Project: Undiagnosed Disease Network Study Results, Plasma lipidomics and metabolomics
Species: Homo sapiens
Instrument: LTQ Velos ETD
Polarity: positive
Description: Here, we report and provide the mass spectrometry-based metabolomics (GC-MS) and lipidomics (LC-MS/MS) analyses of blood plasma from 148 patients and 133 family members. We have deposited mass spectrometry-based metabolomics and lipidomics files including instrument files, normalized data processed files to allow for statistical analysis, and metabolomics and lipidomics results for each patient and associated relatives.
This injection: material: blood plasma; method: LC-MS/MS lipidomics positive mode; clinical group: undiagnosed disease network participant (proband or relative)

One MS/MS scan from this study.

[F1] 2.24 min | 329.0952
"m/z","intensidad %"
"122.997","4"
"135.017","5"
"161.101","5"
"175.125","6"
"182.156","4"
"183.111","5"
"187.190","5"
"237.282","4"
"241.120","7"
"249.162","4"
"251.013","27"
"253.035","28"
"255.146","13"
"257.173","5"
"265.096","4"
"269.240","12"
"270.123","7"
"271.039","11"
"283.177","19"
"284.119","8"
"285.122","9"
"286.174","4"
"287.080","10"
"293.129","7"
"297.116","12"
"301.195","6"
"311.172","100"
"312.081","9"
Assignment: The ion is C11H18N2NaO8+. This ion alone may not settle the call.
